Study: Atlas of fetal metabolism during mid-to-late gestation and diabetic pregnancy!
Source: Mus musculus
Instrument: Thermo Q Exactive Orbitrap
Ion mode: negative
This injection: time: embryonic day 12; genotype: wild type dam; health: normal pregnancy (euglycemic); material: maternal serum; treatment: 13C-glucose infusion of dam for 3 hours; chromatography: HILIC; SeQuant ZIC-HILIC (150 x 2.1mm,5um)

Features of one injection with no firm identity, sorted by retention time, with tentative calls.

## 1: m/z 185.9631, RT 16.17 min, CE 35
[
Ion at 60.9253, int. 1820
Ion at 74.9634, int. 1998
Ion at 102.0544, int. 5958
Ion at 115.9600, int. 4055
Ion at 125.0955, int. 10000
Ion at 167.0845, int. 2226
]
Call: Likely inorganic or metal-containing ion. A better scan would help confirm this.

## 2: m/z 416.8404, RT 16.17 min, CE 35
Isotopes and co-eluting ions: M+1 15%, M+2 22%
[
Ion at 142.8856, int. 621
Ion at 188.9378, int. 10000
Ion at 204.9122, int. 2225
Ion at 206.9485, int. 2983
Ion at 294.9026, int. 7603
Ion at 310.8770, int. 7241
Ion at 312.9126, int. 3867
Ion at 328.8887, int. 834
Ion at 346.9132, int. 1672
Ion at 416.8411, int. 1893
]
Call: Likely inorganic or metal-containing ion.

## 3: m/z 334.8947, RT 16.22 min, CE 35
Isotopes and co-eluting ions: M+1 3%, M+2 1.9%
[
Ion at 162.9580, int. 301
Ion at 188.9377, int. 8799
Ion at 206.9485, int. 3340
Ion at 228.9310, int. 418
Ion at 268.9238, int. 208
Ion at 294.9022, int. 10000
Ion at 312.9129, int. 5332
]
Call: Likely inorganic or metal-containing ion.

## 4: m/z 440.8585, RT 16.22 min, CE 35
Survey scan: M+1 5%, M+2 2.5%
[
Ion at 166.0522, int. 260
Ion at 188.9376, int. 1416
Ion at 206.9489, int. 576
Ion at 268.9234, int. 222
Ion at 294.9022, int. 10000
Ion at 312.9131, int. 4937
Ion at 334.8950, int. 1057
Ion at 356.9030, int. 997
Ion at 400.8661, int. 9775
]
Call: Likely inorganic or metal-containing ion.

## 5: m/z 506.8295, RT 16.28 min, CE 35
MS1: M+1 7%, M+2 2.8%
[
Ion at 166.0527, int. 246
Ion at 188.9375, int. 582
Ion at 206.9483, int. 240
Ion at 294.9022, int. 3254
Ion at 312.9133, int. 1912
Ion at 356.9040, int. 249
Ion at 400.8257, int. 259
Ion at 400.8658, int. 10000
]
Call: Likely inorganic or metal-containing ion.

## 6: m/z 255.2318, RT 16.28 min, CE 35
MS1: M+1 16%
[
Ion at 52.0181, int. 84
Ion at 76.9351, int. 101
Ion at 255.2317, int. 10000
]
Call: Composition C16H31O2-; not identified further. A better scan would help confirm this.

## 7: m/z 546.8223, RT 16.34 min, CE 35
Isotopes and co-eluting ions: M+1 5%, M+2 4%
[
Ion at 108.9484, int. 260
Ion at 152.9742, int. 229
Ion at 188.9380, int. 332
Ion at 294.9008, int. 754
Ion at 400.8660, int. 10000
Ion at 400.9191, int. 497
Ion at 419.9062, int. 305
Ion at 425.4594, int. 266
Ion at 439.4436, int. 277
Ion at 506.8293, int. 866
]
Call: Likely inorganic or metal-containing ion.

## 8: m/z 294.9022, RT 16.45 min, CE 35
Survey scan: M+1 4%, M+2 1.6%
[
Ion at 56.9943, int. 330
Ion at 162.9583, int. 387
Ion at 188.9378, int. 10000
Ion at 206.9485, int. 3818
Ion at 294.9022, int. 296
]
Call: Likely inorganic or metal-containing ion.

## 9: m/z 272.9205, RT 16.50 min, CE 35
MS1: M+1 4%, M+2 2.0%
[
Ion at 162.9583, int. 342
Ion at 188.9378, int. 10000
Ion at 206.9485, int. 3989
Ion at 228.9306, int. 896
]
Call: Likely inorganic or metal-containing ion.

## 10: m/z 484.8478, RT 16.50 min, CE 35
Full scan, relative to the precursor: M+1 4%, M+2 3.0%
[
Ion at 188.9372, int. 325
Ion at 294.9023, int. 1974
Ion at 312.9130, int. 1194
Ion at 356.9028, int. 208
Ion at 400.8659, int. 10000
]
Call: Likely inorganic or metal-containing ion.

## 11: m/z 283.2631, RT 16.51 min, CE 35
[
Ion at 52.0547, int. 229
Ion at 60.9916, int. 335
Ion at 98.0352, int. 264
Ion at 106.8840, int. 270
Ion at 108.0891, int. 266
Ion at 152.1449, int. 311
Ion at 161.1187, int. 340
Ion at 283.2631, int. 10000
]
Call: Ion formula probably C18H35O2-.

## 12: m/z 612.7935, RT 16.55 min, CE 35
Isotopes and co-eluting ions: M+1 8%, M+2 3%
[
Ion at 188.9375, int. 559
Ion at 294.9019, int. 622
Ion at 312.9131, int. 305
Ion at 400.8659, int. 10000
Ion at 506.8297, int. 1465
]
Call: Likely inorganic or metal-containing ion.

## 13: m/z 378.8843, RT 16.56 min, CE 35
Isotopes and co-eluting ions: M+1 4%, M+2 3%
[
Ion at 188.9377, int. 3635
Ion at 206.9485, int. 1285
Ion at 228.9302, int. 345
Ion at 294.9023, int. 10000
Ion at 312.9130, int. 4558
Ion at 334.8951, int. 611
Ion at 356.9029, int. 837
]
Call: Likely inorganic or metal-containing ion.

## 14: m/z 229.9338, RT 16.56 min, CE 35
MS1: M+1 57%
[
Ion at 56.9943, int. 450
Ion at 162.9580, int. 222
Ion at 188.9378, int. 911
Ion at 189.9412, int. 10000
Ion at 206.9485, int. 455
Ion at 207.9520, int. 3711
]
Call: Likely inorganic or metal-containing ion.

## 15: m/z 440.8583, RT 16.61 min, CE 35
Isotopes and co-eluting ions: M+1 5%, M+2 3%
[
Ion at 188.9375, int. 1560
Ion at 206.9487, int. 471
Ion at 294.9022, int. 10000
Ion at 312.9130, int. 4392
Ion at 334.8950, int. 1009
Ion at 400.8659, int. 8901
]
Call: Likely inorganic or metal-containing ion.

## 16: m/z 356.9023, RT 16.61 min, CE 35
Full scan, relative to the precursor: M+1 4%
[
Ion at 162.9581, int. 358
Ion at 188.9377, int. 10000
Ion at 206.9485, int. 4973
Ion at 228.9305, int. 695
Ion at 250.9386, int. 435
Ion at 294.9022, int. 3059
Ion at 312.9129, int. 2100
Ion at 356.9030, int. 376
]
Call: Likely inorganic or metal-containing ion.

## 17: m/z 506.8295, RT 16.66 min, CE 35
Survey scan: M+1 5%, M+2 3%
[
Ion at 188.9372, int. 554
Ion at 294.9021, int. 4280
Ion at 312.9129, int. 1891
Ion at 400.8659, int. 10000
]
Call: Likely inorganic or metal-containing ion.

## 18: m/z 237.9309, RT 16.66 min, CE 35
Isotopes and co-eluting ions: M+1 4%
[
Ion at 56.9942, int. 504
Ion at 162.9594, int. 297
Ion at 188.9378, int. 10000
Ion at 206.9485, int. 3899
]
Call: Likely inorganic or metal-containing ion.

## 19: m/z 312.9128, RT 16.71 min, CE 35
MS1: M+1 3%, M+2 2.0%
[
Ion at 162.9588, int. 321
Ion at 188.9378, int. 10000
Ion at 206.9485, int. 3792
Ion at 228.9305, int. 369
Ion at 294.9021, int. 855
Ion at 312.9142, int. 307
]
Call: Likely inorganic or metal-containing ion.

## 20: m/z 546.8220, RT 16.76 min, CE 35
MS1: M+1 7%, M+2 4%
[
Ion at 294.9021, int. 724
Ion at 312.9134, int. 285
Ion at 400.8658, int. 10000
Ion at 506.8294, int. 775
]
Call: Likely inorganic or metal-containing ion.

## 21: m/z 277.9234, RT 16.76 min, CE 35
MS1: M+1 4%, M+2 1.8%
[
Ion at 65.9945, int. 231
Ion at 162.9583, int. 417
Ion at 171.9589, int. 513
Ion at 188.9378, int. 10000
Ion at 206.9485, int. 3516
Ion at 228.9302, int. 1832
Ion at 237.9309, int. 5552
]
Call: Likely inorganic or metal-containing ion.

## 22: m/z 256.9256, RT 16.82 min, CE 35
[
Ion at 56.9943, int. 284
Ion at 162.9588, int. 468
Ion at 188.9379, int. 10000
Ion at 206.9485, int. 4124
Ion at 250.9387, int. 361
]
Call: Likely inorganic or metal-containing ion.

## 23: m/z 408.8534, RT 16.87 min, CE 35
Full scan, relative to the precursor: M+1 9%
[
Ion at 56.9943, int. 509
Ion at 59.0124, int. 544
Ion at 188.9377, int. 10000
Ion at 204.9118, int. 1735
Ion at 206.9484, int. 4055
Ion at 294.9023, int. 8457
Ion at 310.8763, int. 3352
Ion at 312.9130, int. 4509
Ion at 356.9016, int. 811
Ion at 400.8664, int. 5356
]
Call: Likely inorganic or metal-containing ion.

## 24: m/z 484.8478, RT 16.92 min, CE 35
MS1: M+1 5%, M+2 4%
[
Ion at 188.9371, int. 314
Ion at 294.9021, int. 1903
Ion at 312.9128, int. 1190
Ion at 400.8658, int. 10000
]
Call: Likely inorganic or metal-containing ion.

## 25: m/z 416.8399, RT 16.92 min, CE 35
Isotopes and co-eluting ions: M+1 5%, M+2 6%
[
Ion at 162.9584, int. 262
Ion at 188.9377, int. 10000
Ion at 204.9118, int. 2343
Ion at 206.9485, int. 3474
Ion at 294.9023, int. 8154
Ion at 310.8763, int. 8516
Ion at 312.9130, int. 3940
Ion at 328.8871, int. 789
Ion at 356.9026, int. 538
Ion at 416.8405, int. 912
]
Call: Likely inorganic or metal-containing ion.

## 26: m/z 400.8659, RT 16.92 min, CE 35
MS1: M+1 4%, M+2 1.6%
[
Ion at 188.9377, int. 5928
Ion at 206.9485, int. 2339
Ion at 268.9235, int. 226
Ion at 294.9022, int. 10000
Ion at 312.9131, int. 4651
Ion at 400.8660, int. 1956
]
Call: Likely inorganic or metal-containing ion.

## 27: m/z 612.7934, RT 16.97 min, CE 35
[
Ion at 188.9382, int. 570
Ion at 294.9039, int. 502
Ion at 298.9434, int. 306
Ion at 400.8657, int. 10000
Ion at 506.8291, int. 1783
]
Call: Likely inorganic or metal-containing ion.

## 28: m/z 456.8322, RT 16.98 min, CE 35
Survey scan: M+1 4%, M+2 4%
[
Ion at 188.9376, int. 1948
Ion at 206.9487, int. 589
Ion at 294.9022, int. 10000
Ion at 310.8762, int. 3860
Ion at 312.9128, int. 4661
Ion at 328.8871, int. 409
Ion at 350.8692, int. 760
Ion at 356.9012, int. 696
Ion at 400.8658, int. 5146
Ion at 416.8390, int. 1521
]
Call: Likely inorganic or metal-containing ion.

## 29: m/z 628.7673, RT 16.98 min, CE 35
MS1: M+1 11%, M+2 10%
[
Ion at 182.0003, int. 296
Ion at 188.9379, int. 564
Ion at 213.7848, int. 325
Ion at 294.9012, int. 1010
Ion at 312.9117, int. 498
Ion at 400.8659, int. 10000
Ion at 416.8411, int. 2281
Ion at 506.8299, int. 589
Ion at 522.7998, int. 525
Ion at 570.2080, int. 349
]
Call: Likely inorganic or metal-containing ion.

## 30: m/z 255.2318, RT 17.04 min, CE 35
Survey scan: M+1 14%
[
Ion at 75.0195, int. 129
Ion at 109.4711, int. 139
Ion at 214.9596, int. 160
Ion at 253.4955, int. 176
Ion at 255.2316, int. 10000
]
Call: Ion formula probably C16H31O2-. A better scan would help confirm this.

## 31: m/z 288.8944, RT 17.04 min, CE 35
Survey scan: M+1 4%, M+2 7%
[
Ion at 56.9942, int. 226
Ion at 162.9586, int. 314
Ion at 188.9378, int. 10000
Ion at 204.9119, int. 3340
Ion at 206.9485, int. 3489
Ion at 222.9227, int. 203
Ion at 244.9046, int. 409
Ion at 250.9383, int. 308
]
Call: Likely inorganic or metal-containing ion.

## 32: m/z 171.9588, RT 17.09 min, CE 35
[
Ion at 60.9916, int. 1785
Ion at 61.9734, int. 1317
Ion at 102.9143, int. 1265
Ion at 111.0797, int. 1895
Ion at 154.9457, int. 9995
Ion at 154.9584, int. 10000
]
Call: Likely inorganic or metal-containing ion. A better scan would help confirm this.

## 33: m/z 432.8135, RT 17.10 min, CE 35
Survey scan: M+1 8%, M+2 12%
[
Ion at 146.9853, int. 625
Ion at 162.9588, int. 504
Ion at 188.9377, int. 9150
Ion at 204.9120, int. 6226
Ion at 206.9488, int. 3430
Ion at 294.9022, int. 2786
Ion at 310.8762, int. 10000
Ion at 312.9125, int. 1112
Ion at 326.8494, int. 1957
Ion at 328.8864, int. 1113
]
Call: Likely inorganic or metal-containing ion.

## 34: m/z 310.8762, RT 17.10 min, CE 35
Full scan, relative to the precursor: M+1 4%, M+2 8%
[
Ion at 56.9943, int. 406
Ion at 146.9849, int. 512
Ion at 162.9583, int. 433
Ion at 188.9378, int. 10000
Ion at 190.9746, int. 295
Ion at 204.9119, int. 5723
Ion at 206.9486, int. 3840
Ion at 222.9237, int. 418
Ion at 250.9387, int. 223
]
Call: Likely inorganic or metal-containing ion.
